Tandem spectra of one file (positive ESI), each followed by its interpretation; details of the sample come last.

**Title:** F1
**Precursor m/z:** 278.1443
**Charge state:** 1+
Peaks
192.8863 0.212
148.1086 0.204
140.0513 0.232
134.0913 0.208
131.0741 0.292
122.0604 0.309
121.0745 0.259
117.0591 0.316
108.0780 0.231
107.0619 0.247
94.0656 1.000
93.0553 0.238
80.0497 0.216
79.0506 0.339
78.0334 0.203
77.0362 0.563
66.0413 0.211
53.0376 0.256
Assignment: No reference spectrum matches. Formula: undetermined. By mass alone: 94.0656 C6H8N+, 80.0497 C5H6N+. RT 85 s.

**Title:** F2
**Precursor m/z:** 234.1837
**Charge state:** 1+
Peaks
179.0652 0.189
145.0837 0.199
131.0671 0.196
121.0851 0.144
107.0701 0.971
106.0649 0.477 [C7H8N+]
93.0530 0.343
92.0484 0.644 [C6H6N+]
91.0531 0.142 [C7H7+]
80.0482 0.150 [C5H6N+]
79.0519 0.306
78.0381 0.311
77.0377 0.786 [C6H5+]
68.0509 0.154 [C4H6N+]
67.0528 0.332 [C5H7+]
66.0458 0.386
65.0387 1.000 [C5H5+]
58.0698 0.160
Assignment: Ion formula probably C15H24NO+. Estimated probability 0.79. RT 86 s.

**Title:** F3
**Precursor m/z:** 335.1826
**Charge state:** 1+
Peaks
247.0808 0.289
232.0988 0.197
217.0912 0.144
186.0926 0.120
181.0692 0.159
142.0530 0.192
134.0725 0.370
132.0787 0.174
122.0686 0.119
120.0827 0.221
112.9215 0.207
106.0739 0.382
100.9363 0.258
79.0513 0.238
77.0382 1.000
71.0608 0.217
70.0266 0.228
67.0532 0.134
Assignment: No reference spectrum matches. Formula: undetermined. By mass alone: 71.0608 C3H7N2+. RT 86 s.

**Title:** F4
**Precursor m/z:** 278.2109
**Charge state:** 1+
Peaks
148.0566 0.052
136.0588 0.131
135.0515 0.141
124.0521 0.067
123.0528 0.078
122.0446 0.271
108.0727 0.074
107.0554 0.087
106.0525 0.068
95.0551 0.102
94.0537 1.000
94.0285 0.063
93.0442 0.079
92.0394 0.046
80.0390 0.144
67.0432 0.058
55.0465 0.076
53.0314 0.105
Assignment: Composition C17H28NO2+; not identified further. A better scan would help confirm this. Some main peaks are unassigned, so the spectrum may be mixed. RT 91 s.

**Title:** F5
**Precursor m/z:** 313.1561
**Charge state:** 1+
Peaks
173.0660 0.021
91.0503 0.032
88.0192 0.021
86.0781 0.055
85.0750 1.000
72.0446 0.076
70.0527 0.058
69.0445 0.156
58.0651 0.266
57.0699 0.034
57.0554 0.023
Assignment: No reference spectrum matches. Ranked ion formulas (unconfirmed): C15H25N2O3S+ 0.27. By mass alone: 85.0750 C4H9N2+, 72.0446 C3H6NO+, 69.0445 C3H5N2+, 58.0651 C3H8N+. RT 94 s.

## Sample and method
Source: Antarctic bacteria
Mass spectrometer: Agilent QTOF
Treatment: lipopolysaccharide (LPS)
Medium: ISP4
Data set: Genomic and metabolomic analysis of Antarctic bacteria revealed culture and elicitation conditions for the production of antimicrobial compounds
